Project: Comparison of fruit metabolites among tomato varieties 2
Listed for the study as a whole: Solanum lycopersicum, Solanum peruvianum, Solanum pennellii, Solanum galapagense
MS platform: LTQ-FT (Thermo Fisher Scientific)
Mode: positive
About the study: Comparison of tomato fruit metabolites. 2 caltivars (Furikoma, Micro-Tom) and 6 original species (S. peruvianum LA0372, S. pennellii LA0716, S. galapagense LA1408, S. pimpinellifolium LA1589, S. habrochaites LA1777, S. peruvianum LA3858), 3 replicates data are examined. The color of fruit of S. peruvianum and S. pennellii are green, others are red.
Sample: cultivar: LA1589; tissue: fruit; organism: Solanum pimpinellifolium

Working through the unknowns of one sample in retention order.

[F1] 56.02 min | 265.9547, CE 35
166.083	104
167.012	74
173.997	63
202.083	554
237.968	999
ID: Likely inorganic or metal-containing ion. A better scan would help confirm this.

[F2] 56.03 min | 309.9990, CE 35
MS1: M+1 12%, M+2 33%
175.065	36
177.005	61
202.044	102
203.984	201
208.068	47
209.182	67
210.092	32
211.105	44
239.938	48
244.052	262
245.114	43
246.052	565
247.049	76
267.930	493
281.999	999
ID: Likely inorganic or metal-containing ion. A better scan would help confirm this.

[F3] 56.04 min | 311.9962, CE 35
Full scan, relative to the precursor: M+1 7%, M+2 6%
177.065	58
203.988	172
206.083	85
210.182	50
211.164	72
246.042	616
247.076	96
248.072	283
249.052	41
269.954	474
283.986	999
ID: Likely inorganic or metal-containing ion.

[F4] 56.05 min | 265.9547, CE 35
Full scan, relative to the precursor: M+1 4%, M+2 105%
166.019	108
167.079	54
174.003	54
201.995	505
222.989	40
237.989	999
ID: Likely inorganic or metal-containing ion. A better scan would help confirm this.

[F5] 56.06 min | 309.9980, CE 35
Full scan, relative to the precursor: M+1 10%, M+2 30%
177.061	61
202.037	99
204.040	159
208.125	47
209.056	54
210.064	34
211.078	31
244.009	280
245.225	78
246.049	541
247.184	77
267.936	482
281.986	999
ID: Likely inorganic or metal-containing ion. A better scan would help confirm this.

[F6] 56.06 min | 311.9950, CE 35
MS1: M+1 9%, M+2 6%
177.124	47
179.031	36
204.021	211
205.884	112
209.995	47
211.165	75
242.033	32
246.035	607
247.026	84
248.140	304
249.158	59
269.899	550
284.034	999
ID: Likely inorganic or metal-containing ion. A better scan would help confirm this.

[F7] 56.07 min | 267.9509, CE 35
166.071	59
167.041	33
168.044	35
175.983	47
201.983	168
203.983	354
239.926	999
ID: Likely inorganic or metal-containing ion. A better scan would help confirm this.

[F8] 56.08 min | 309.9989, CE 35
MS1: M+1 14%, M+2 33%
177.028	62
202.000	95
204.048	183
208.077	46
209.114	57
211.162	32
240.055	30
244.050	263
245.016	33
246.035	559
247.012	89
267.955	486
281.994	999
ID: Likely inorganic or metal-containing ion. A better scan would help confirm this.

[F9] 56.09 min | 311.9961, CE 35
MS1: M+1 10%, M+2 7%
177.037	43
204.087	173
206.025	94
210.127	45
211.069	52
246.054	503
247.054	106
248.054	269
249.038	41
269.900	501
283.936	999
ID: Likely inorganic or metal-containing ion. A better scan would help confirm this.

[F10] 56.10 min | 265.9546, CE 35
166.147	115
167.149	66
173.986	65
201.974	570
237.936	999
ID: Likely inorganic or metal-containing ion.

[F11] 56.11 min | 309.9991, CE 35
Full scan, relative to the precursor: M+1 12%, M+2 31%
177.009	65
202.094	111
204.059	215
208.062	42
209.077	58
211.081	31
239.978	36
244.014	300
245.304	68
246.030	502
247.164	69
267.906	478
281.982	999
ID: Likely inorganic or metal-containing ion. A better scan would help confirm this.

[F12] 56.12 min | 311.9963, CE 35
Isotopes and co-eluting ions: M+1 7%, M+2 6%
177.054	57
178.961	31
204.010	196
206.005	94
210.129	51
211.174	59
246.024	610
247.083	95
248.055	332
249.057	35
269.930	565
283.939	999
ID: Likely inorganic or metal-containing ion.

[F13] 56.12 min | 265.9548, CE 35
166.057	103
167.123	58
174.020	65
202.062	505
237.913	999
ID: Likely inorganic or metal-containing ion. A better scan would help confirm this.

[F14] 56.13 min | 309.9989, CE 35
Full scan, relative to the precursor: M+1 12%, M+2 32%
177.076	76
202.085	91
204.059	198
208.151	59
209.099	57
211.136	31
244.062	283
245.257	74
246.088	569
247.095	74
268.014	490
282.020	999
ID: Likely inorganic or metal-containing ion. A better scan would help confirm this.

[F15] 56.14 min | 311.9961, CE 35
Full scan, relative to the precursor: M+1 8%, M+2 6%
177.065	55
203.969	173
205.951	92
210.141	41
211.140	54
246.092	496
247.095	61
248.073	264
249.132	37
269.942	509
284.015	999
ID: Likely inorganic or metal-containing ion. A better scan would help confirm this.

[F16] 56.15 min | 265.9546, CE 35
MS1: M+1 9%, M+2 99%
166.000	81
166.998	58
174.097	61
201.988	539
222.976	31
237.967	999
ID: Likely inorganic or metal-containing ion. A better scan would help confirm this.

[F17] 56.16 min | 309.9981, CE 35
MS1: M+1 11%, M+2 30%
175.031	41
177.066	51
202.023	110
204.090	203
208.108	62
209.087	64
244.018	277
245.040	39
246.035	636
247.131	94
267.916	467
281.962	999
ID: Likely inorganic or metal-containing ion. A better scan would help confirm this.

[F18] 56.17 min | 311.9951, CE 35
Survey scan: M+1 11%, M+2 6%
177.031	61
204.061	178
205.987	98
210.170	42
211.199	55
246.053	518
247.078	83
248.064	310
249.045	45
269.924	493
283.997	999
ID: Likely inorganic or metal-containing ion. A better scan would help confirm this.

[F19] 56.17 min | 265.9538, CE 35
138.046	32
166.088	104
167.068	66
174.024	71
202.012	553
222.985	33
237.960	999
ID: Likely inorganic or metal-containing ion. A better scan would help confirm this.
